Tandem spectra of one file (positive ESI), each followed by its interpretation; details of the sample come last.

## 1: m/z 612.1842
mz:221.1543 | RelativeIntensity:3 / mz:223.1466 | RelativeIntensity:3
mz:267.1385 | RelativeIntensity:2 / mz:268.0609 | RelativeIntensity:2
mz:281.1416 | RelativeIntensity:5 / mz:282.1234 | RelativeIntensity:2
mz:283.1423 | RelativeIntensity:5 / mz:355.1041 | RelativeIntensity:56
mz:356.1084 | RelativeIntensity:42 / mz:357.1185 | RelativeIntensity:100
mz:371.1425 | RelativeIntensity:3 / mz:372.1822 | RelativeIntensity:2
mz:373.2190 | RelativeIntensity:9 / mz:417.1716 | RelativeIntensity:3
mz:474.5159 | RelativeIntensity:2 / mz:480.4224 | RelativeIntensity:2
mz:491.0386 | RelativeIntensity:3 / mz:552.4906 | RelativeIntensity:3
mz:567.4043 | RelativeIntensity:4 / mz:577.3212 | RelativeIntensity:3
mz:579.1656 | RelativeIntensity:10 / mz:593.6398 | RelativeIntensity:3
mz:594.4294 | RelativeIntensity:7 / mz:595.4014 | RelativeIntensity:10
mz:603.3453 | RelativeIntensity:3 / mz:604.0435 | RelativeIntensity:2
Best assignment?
Tentative formulas, best first: C27H35NO13P+ (score 0.08, explains 73%). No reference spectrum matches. RT 719 s.

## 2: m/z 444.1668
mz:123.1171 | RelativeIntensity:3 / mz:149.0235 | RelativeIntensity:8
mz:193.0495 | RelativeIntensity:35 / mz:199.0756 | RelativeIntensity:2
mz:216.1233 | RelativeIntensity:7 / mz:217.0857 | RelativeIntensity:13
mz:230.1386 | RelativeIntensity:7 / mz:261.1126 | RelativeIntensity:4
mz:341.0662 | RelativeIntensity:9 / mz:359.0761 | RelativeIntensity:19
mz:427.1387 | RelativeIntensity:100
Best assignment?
Mass differences fit NH3 to 427.1387. Ion C23H26NO8+, likely [M+NH4]+ of C23H22O8; structure open. This scan alone may not settle the call. RT 584 s.
Structure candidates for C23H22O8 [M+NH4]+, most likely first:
- 8% O=C1OCCCCCOC(=O)c2ccc(cc2)C(=O)OCCOC(=O)c2ccc1cc2 (in silico)
- 6% CC1(C)COC(=O)c2ccc(cc2)C(=O)OCCOC(=O)c2ccc(cc2)C(=O)OC1 (in silico)
- 86% none of these

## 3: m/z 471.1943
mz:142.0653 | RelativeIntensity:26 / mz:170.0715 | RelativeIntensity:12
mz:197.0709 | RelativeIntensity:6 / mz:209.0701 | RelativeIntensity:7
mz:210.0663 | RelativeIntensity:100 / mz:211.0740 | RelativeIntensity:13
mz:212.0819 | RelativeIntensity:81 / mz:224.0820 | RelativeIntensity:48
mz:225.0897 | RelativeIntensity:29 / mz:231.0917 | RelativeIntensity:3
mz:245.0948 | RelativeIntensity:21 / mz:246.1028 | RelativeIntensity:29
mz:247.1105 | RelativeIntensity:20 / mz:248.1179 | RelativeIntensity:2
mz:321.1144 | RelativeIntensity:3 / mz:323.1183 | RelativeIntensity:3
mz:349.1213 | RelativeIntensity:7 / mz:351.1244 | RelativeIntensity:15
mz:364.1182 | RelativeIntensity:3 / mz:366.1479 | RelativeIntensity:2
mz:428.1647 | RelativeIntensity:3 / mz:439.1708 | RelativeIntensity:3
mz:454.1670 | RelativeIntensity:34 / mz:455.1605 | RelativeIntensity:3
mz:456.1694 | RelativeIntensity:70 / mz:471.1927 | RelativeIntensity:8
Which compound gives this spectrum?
Mass differences fit NH3 to 454.1670. Fragments with one fitting formula: 142.0653 C10H8N+. Tentative formulas, best first: C25H31N2O5S+ (score 0.29, explains 100%); C28H27N2O5+ (score 0.14, explains 100%). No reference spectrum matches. RT 1806 s.

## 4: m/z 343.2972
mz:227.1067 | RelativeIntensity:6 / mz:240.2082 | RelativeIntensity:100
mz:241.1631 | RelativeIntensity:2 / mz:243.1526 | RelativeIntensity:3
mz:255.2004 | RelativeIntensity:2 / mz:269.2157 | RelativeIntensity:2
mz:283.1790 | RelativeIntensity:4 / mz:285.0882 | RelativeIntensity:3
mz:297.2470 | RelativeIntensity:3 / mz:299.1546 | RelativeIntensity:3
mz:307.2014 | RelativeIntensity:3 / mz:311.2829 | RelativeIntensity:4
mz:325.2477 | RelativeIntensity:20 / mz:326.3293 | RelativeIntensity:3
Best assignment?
Best ion formula, uncertain: C19H39N2O3+. This scan alone may not settle the call. RT 567 s.

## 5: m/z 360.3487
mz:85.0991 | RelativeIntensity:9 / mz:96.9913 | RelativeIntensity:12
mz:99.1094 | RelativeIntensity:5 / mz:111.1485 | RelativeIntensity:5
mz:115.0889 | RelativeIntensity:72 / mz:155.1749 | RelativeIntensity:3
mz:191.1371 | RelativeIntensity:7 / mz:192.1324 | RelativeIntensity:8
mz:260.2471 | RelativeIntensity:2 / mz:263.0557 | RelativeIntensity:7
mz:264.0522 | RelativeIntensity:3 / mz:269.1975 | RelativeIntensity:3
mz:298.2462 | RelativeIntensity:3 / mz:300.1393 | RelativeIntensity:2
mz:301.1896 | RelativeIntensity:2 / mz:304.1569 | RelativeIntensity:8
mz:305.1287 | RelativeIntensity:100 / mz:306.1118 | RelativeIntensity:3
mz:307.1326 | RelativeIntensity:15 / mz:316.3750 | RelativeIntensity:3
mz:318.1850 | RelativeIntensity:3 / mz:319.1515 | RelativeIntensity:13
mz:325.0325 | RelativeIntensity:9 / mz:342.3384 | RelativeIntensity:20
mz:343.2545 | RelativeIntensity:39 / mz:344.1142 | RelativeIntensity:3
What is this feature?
Mass differences fit H2O to 342.3384. Best ion formula, uncertain: C21H46NO3+. Much of the strong signal is not assigned to this ion. RT 1742 s.

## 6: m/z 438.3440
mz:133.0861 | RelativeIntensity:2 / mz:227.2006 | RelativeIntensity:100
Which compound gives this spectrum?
Likely CCCCCCCCCCCC(=O)OCCOCCOCCOCCOCCO or a close isomer (C22H44O7, [M+NH4]+). Class: Fatty Acyls. RT 974 s.
Structure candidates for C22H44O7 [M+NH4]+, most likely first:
- 79% CCCCCCCCCCCC(=O)OCCOCCOCCOCCOCCO
- 21% none of these

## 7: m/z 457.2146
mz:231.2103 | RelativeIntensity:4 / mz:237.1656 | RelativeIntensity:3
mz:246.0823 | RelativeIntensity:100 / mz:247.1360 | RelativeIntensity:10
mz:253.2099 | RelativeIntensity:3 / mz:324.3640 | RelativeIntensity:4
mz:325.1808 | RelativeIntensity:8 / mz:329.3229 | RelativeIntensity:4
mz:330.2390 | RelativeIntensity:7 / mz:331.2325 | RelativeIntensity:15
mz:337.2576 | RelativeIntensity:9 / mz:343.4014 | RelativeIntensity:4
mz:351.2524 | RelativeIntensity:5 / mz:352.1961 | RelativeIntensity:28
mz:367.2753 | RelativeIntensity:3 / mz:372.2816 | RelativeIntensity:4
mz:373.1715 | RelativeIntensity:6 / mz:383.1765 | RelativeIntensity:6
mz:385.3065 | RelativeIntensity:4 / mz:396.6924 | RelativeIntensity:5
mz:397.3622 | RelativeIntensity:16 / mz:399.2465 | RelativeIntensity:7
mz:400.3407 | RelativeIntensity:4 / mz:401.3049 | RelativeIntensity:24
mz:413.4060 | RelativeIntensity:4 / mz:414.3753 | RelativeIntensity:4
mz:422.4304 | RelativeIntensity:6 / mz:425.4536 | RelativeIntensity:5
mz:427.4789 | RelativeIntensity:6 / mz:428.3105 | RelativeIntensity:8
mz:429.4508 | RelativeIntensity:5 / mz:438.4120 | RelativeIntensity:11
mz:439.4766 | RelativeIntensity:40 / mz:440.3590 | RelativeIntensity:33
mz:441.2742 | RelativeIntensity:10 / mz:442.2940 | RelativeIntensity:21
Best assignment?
Best ion formula, uncertain: C29H25N6+. This scan alone may not settle the call. RT 2066 s.

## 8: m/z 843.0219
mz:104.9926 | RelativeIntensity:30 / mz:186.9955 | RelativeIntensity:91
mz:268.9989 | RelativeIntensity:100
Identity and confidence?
Reads as salt cluster ion (C20H30O20Na11+). RT 192 s.

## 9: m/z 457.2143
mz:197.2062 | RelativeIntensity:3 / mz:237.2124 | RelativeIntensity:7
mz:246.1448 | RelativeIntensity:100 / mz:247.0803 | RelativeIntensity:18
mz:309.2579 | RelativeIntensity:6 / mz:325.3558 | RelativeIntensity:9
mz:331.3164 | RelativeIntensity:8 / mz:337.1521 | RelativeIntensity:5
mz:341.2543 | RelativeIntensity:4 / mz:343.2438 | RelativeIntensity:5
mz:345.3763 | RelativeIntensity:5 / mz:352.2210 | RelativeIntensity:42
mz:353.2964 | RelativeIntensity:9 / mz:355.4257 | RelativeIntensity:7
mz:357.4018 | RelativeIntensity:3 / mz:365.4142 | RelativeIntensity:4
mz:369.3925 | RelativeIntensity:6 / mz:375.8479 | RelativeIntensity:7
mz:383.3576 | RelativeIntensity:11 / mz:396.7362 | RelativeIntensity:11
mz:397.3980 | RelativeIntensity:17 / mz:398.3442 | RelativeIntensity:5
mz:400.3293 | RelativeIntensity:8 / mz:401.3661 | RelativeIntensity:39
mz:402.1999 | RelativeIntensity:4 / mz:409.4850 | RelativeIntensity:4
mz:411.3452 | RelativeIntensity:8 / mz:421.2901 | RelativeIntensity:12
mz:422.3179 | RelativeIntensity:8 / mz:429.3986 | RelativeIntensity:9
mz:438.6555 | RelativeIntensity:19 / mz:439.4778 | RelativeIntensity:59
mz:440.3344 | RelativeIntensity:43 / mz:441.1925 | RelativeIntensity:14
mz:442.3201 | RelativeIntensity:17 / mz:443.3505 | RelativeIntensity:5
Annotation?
Best ion formula, uncertain: C29H25N6+. This scan alone may not settle the call. RT 2169 s.

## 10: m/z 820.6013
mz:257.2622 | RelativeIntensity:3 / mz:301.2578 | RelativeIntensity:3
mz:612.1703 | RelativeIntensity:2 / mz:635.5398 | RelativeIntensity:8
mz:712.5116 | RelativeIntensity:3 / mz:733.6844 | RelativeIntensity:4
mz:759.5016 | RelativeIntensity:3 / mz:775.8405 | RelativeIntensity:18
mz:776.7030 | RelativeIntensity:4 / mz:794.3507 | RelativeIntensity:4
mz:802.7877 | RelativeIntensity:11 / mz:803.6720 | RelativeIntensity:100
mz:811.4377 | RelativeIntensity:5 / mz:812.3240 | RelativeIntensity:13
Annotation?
The ion is C40H86NO15+. This scan alone may not settle the call. Much of the strong signal is not assigned to this ion. RT 1023 s.

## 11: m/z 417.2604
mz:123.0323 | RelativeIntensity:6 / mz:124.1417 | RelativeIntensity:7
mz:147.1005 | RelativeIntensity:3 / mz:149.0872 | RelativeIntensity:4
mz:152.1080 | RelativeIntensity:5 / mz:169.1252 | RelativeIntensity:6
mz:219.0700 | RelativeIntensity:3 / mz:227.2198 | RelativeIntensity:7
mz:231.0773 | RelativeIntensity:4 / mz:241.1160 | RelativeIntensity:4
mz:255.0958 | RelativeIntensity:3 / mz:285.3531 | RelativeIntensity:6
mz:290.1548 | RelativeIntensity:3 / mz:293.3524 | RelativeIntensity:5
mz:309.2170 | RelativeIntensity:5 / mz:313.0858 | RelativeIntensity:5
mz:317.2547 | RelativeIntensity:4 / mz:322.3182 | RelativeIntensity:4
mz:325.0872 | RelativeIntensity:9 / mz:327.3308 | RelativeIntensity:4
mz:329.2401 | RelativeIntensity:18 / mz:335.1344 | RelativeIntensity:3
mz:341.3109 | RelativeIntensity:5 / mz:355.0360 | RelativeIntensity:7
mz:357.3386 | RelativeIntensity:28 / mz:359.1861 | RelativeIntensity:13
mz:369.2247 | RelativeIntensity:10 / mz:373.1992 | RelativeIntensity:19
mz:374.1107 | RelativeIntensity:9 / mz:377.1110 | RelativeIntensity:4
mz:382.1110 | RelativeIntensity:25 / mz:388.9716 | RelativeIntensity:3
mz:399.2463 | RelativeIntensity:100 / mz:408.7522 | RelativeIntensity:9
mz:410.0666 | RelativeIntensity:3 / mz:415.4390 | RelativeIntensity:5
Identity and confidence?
Tentative formulas, best first: C20H37N2O7+ (score 0.42, explains 32%). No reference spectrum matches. RT 39 s.

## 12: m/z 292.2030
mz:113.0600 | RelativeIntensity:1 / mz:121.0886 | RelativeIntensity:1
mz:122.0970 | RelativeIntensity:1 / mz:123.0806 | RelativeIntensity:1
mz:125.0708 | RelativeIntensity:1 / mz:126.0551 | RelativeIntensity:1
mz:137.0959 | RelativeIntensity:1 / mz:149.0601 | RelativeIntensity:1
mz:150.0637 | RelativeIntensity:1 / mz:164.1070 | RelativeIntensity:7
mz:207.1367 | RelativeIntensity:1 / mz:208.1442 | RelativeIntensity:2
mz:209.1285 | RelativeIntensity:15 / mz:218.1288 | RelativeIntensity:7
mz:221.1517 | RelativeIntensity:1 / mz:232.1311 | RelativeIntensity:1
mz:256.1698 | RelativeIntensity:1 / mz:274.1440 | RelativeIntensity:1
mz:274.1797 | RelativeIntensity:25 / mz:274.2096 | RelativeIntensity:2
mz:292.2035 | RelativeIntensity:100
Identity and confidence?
Best ion formula, uncertain: C16H26N3O2+. May be an in-source fragment. RT 397 s.

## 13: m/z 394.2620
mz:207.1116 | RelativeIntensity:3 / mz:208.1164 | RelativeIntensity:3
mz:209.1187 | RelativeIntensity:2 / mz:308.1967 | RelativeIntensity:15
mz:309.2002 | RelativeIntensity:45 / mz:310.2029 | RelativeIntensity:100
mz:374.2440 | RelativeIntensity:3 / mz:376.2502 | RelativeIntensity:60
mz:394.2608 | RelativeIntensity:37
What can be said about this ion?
Mass differences fit H2O to 376.2502. Tentative formulas, best first: C21H37N3O2P+ (score 0.09, explains 73%). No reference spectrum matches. RT 619 s.

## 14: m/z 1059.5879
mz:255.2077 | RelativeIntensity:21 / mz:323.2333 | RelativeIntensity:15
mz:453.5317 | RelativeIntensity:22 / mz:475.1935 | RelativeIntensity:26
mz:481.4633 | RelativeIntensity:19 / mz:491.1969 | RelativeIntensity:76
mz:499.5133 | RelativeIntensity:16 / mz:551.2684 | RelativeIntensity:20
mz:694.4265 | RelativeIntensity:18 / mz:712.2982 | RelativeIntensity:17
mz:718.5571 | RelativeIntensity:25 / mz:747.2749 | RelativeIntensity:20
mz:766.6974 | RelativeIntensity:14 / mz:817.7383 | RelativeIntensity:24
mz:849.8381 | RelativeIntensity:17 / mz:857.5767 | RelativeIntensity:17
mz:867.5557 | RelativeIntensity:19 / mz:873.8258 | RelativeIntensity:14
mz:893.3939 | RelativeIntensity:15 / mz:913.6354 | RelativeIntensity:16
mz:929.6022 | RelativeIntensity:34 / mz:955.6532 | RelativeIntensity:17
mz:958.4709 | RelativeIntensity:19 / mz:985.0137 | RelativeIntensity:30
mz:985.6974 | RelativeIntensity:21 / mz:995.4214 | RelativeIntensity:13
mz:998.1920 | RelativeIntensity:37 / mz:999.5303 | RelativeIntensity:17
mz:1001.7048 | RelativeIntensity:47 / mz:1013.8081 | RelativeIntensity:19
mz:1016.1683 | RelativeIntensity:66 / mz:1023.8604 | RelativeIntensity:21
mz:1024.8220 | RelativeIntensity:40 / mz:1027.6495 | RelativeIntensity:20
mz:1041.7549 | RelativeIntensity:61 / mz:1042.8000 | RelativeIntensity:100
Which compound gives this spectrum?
Best ion formula, uncertain: C52H87N2O20+. This ion alone may not settle the call. Much of the strong signal is not assigned to this ion. RT 779 s.

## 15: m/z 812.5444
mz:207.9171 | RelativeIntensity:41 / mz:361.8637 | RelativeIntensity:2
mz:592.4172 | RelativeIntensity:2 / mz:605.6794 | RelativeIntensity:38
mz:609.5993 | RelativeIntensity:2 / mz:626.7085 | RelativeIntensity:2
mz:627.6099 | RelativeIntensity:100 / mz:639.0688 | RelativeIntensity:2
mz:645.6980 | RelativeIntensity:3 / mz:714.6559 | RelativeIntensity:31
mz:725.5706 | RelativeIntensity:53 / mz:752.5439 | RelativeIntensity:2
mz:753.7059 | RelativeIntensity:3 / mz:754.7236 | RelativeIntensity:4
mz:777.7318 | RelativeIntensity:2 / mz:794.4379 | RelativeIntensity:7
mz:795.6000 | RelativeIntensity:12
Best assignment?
Best ion formula, uncertain: C44H79NO10P+. RT 1312 s.

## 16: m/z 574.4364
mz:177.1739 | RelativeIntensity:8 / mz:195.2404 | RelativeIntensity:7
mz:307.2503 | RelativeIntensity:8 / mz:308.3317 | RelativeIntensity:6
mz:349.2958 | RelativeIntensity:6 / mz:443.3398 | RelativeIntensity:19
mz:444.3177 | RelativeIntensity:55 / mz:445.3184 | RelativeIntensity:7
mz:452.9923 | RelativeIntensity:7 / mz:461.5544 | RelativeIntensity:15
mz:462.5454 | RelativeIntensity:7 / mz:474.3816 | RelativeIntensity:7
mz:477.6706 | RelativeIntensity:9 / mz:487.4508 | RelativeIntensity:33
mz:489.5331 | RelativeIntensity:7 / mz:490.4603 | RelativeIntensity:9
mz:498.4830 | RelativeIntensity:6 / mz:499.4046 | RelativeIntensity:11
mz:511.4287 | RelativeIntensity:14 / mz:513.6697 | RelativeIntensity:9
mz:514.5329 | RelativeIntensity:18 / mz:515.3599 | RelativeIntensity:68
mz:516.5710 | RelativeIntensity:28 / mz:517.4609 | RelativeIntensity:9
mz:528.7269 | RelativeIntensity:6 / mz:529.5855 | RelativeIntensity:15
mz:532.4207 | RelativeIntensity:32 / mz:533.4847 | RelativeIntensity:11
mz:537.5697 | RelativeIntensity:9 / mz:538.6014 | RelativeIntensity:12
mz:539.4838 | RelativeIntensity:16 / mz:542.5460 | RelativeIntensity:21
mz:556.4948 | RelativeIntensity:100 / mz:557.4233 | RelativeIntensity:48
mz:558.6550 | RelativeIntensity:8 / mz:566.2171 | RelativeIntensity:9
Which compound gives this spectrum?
Mass differences fit C3H9N to 515.3599, C2H5NO2 to 499.4046. No formula scored well. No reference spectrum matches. RT 2412 s.

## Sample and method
Sample origin: Homo sapiens
Acquired on: LTQ Orbitrap Velos
Preparation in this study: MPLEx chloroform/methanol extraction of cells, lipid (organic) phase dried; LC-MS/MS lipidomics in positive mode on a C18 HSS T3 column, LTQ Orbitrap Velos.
Material: primary lung fibroblasts
Time: 0 h
Method: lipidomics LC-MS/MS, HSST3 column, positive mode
Treatment: mock infection (control)
Dataset: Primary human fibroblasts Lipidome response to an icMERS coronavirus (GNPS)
